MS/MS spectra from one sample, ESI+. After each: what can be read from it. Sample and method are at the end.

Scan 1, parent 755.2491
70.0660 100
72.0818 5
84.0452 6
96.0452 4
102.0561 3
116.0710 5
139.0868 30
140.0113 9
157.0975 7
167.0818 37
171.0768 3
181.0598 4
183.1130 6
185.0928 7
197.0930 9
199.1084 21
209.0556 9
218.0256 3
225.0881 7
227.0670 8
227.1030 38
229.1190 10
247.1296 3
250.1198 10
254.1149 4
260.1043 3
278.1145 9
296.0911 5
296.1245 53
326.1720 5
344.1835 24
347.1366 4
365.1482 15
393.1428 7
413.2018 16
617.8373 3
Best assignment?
Best ion formula, uncertain: C27H44N6O17P+. Confidence 0.53. tR 2.7 min.
Assigned peaks: 365.1482: C14H26N2O7P+; 347.1366: C16H19N4O5+; 326.1720: C15H24N3O5+; 296.1245: C13H18N3O5+; 278.1145: C13H16N3O4+; 250.1198: C12H16N3O3+; 229.1190: C10H17N2O4+; 227.0670: C9H11N2O5+; 225.0881: C10H13N2O4+; 199.1084: C9H15N2O3+; 197.0930: C9H13N2O3+; 185.0928: C8H13N2O3+; 140.0113: C2H7NO4P+; 116.0710: C5H10NO2+; 96.0452: C5H6NO+; 84.0452: C4H6NO+; 72.0818: C4H10N+; 70.0660: C4H8N+

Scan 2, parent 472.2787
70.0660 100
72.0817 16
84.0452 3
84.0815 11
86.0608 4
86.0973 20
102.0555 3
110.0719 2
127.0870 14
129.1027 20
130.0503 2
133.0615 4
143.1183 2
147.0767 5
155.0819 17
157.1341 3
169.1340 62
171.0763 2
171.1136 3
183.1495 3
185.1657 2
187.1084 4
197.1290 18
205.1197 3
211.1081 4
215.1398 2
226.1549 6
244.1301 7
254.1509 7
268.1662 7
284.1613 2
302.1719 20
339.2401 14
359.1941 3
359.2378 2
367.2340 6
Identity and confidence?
Ion C21H38N5O7+, likely [M+H]+ of C21H37N5O7; structure open. Class: Polypeptides. Confidence 0.78. tR 2.7 min.
Assigned peaks: 367.2340: C18H31N4O4+; 339.2401: C17H31N4O3+; 302.1719: C13H24N3O5+; 268.1662: C13H22N3O3+; 254.1509: C12H20N3O3+; 244.1301: C10H18N3O4+; 226.1549: C11H20N3O2+; 211.1081: C10H15N2O3+; 197.1290: C10H17N2O2+; 169.1340: C9H17N2O+; 155.0819: C7H11N2O2+; 147.0767: C5H11N2O3+; 133.0615: C4H9N2O3+; 129.1027: C6H13N2O+; 127.0870: C6H11N2O+; 86.0973: C5H12N+; 84.0815: C5H10N+; 72.0817: C4H10N+; 70.0660: C4H8N+
Structure candidates for C21H37N5O7 [M+H]+, most likely first: CC(C)CC(N)C(=O)NCC(=O)N1CCCC1C(=O)NC(C(=O)NC(CO)C(=O)O)C(C)C (in silico): 6%; CCC(C)C(N)C(=O)NCC(=O)N1CCCC1C(=O)NC(C(=O)NC(CO)C(=O)O)C(C)C (in silico): 4%; not listed: 90%

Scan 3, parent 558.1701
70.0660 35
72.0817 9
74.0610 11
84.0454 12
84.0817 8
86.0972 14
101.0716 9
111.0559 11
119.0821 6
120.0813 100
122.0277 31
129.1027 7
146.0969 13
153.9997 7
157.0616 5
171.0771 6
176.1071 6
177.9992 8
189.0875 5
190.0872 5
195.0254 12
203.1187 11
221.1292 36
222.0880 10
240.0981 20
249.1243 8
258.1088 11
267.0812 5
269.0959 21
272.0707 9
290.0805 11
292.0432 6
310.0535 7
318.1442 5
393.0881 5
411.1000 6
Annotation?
Ion C22H32N5O8S2+, likely [M+H]+ of C22H31N5O8S2; structure open. Confidence 0.79. tR 2.8 min.
Assigned peaks: 393.0881: C16H17N4O6S+; 310.0535: C9H16N3O5S2+; 269.0959: C12H17N2O3S+; 258.1088: C10H16N3O5+; 249.1243: C13H17N2O3+; 240.0981: C10H14N3O4+; 222.0880: C10H12N3O3+; 221.1292: C12H17N2O2+; 203.1187: C12H15N2O+; 190.0872: C11H12NO2+; 189.0875: C7H13N2O4+; 176.1071: C11H14NO+; 171.0771: C7H11N2O3+; 157.0616: C6H9N2O3+; 146.0969: C10H12N+; 129.1027: C6H13N2O+; 122.0277: C3H8NO2S+; 120.0813: C8H10N+; 119.0821: C4H11N2O2+; 111.0559: C5H7N2O+; 101.0716: C4H9N2O+; 86.0972: C5H12N+; 84.0817: C5H10N+; 84.0454: C4H6NO+; 74.0610: C3H8NO+; 72.0817: C4H10N+; 70.0660: C4H8N+
Structure candidates for C22H31N5O8S2 [M+H]+, most likely first: CC(O)C1NC(=O)C(CO)NC(=O)C(N)CSSCC(C(=O)O)NC(=O)C(Cc2ccccc2)NC1=O (in silico): 10%; not listed: 90%

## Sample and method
Species: Akkermansia muciniphila
Instrument: Q Exactive
This injection: time: 18 h; method: C18 reverse phase, positive ESI, Q Exactive; strain: ATCC BAA-835; treatment: chemical mixture added; extract: methanol-water 1:1
Dataset: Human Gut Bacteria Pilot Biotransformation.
Tags: biotransformation, hamburger
Repository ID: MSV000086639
